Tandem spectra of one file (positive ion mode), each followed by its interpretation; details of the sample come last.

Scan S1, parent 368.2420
# main peaks (> 20 %)
283.140 [C18H21NS+•] 284.147 [C18H22NS+ (loss of C6H12)] 296.147 [C19H22NS+ (loss of C5H12)] 368.242 [C24H34NS+ precursor]
# other peaks (≤ 20 %)
244.115 269.119 270.128 282.131 285.150 297.153 298.161 299.172 312.173 326.194 [C21H28NS+ (loss of C3H6)] 327.201
Assignment: Ion formula probably C24H34NS+. Estimated probability 0.58. tR 400 s.

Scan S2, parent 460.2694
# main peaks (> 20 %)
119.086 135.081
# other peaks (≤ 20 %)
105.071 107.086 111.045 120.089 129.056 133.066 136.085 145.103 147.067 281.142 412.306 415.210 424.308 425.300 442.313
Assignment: By mass alone: 135.081 C9H11O+, 119.086 C9H11+, 107.086 C8H11+. No formula scored well. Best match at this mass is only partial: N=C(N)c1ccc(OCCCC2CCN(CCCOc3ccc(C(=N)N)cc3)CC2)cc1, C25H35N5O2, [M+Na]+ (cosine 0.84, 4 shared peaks). tR 377 s.

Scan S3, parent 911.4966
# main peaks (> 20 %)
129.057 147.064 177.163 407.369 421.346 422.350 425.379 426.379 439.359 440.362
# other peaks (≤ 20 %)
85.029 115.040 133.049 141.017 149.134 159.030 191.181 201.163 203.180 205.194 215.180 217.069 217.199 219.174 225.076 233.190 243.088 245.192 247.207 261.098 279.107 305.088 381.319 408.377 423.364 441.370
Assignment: By mass alone: 85.029 C4H5O2+. No formula scored well. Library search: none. tR 368 s.

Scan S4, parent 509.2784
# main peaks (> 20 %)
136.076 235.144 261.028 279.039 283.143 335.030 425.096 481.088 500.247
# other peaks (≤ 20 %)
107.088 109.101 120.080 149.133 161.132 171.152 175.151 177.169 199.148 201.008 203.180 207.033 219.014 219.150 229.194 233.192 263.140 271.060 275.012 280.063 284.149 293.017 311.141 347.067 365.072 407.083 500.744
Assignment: By mass alone: 149.133 C11H17+, 136.076 C8H10NO+, 109.101 C8H13+. Often a marker: 136.076 (tyrosine immonium); isomers are possible. No formula scored well. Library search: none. tR 348 s.

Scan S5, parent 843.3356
# main peaks (> 20 %)
422.172 [C23H24N3O5+] 423.176
# other peaks (≤ 20 %)
263.082 281.092 291.079 [C5H15N4O10+] 309.088 [C17H13N2O4+] 310.090 376.166 [C22H22N3O3+] 424.179 811.426
Assignment: Ion formula probably C46H47N6O10+. This ion alone may not settle the call. Estimated probability 0.74. tR 356 s.

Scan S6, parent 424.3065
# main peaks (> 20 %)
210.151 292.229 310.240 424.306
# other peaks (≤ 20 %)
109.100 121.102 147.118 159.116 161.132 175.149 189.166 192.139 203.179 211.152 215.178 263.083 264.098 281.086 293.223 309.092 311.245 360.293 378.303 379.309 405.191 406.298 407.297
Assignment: The ion is C24H42NO5+. tR 351 s.

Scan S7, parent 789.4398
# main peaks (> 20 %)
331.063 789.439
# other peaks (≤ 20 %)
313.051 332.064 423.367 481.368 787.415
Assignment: The ion is C41H66NaO13+. tR 358 s.

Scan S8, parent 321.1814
# main peaks (> 20 %)
134.095 140.144 [C9H18N+] 162.092 [C10H12NO+] 164.107 [C10H14NO+]
# other peaks (≤ 20 %)
98.094 122.061 122.097 [C8H12N+] 132.081 135.102 [C6H15O3+] 136.114 141.148 144.084 163.095 165.107 178.124 190.086 [C11H12NO2+] 191.118 [C11H15N2O+] 219.113 247.180 248.183 275.176 [C16H23N2O2+ (loss of CH2O2)]
Assignment: Ion C17H25N2O4+, likely [M+H]+ of C17H24N2O4; structure open. Class: Carboxylic acids and derivatives. Estimated probability 0.89. tR 335 s.

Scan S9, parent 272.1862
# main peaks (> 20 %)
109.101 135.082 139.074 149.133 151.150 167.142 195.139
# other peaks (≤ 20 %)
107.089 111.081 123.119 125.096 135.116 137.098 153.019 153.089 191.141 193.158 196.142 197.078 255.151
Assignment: By mass alone: 149.133 C11H17+, 125.096 C8H13O+, 111.081 C7H11O+, 109.101 C8H13+. No formula scored well. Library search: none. tR 332 s.

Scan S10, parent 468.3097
# main peaks (> 20 %)
184.073 [C5H15NO4P+] 259.115
# other peaks (≤ 20 %)
86.098 104.103 125.000 [C2H6O4P+] 135.117 [C10H15+] 185.078 261.136 263.080 295.116 309.087 468.308 [C22H47NO7P+ precursor]
Assignment: The ion is C22H47NO7P+. Class: Glycerophospholipids. This scan alone may not settle the call. Estimated probability 0.98. tR 386 s.

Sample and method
Source given for the study: food fermentation metagenome
MS platform: maXis
Study design: Untargeted LC-MS/MS metabolomics of a plate of fermented food samples (pickles, yogurt, tempeh, miso, bread, chocolate, salami and others) from the Global FoodOmics project. Samples are ethanol extracts with no designed treatment comparison; foods differ by type.
Preparation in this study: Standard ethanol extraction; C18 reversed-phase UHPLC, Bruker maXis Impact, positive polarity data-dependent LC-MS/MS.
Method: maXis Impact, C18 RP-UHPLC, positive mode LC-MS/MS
Dose: 10 uL injection
Material: Miso_fermented_soybean_paste
Extract: ethanol
Food description: Organic Traditional Red Miso - Miso Master Organic - miso paste (very brown)
Data set: GFOP - Food - Plate4 fermented
